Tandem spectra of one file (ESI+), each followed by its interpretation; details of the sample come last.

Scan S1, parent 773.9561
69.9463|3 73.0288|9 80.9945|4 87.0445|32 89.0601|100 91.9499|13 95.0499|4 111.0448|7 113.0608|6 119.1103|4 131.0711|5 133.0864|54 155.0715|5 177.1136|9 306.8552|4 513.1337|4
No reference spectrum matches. No confident formula. Low-mass fragments fit 113.0608 C6H9O2+, 89.0601 C4H9O2+, 87.0445 C4H7O2+, 73.0288 C3H5O2+. The spectrum may be mixed. Eluted at 1.5 min. Collision energy 27.5.

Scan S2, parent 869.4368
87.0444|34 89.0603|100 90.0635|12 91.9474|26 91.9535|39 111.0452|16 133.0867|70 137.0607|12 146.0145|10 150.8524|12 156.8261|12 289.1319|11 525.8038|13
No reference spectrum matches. No confident formula. Low-mass fragments fit 111.0452 C6H7O2+, 89.0603 C4H9O2+, 87.0444 C4H7O2+. Eluted at 1.5 min. Collision energy 27.5.

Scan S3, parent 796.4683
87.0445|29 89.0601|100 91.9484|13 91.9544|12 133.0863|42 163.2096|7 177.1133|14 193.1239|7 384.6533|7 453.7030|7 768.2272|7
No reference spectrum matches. No confident formula. Low-mass fragments fit 89.0601 C4H9O2+, 87.0445 C4H7O2+. Eluted at 1.5 min. Collision energy 27.5.

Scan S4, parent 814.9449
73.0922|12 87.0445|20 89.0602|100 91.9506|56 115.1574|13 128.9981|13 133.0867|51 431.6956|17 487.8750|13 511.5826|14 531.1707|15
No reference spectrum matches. No confident formula. Low-mass fragments fit 89.0602 C4H9O2+, 87.0445 C4H7O2+. Eluted at 1.5 min. Collision energy 27.5.

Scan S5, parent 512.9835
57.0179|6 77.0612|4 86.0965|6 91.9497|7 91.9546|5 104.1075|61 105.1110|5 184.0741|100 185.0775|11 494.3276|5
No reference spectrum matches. No confident formula. Low-mass fragments fit 104.1075 C5H14NO+, 86.0965 C5H12N+. The spectrum may be mixed. Eluted at 1.5 min. Collision energy 27.5.

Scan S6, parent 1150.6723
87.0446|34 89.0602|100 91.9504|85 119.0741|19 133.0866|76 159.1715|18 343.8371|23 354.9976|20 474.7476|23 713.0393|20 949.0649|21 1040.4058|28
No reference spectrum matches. No confident formula. Low-mass fragments fit 89.0602 C4H9O2+, 87.0446 C4H7O2+. Eluted at 1.5 min. Collision energy 27.5.

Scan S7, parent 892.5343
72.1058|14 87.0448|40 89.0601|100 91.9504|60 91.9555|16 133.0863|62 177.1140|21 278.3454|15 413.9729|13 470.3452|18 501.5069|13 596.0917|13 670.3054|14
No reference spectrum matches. No confident formula. Low-mass fragments fit 89.0601 C4H9O2+, 87.0448 C4H7O2+. Eluted at 1.5 min. Collision energy 27.5.

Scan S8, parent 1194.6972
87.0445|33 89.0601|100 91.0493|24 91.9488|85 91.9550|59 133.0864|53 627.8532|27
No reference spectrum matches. No confident formula. Low-mass fragments fit 89.0601 C4H9O2+, 87.0445 C4H7O2+. Eluted at 1.5 min. Collision energy 27.5.

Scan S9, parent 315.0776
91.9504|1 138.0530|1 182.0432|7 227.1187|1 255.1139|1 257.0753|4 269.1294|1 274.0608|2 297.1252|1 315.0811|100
Likely EDTA, O=C(O)CN(CCN(CC(=O)O)CC(=O)O)CC(=O)O (C10H16N2O8, [M+Na]+). Class: Carboxylic acids and derivatives. Eluted at 1.5 min. Collision energy 27.5.
Ranked candidates for C10H16N2O8 [M+Na]+: EDTA, O=C(O)CN(CCN(CC(=O)O)CC(=O)O)CC(=O)O, p=0.86 | none of these, p=0.14
Assigned peaks: 138.0530: C5H9NNaO2+ | 182.0432: C6H9NNaO4+ | 257.0753: C8H14N2NaO6+ loss of C2H2O2 | 315.0811: precursor

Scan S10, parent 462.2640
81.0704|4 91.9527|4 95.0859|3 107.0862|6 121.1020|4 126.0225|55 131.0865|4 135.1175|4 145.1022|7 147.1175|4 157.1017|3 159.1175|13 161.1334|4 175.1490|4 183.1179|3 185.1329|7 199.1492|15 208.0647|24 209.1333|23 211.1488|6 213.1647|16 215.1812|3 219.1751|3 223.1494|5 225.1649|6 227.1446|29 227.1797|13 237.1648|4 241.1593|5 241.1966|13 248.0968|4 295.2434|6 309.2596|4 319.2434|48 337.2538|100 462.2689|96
Tentative composition C26H40NO4S+. Eluted at 1.5 min. Collision energy 27.5.
Assigned peaks: 107.0862: C8H11+ | 126.0225: C2H8NO3S+ | 145.1022: C11H13+ | 159.1175: C12H15+ | 161.1334: C12H17+ | 185.1329: C14H17+ | 199.1492: C15H19+ | 208.0647: C7H14NO4S+ | 209.1333: C16H17+ | 211.1488: C16H19+ | 213.1647: C16H21+ | 223.1494: C17H19+ | 225.1649: C17H21+ | 227.1446: C16H19O+ | 227.1797: C17H23+ | 237.1648: C18H21+ | 241.1593: C17H21O+ | 241.1966: C18H25+ | 295.2434: C22H31+ | 309.2596: C23H33+ | 319.2434: C24H31+ | 337.2538: C24H33O+ | 462.2689: precursor

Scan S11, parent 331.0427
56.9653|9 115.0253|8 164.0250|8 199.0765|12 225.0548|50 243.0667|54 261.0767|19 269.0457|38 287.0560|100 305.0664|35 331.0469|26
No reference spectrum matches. Tentative formulas, best first: C10H12N4O7P+ (75% of fragment height). Eluted at 1.6 min. Collision energy 27.5.

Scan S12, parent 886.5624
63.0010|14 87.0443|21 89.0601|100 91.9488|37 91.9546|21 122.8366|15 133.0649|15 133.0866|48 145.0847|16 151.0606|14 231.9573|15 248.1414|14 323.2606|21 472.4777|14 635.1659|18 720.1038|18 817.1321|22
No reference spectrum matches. No confident formula. Low-mass fragments fit 89.0601 C4H9O2+, 87.0443 C4H7O2+. Eluted at 1.6 min. Collision energy 27.5.

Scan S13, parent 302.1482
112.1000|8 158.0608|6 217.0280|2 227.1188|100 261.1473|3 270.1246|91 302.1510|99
Tentative composition C16H20N3O3+. Eluted at 1.6 min. Collision energy 27.5.
Assigned peaks: 158.0608: C10H8NO+ | 227.1188: C14H15N2O+ loss of C2H5NO2 | 270.1246: C15H16N3O2+ loss of CH4O | 302.1510: precursor

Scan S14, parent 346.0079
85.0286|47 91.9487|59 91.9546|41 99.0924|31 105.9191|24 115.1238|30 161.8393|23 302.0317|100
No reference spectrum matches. No confident formula. Low-mass fragments fit 115.1238 C6H15N2+, 99.0924 C5H11N2+, 85.0286 C4H5O2+. Eluted at 1.7 min. Collision energy 27.5.

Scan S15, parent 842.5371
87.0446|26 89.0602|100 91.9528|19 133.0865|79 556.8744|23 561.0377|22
Tentative composition C37H80NO19+. Eluted at 1.7 min. Collision energy 27.5.
Assigned peaks: 87.0446: C4H7O2+ | 89.0602: C4H9O2+ | 133.0865: C6H13O3+

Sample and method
MS platform: Thermo Q Exactive Orbitrap
Study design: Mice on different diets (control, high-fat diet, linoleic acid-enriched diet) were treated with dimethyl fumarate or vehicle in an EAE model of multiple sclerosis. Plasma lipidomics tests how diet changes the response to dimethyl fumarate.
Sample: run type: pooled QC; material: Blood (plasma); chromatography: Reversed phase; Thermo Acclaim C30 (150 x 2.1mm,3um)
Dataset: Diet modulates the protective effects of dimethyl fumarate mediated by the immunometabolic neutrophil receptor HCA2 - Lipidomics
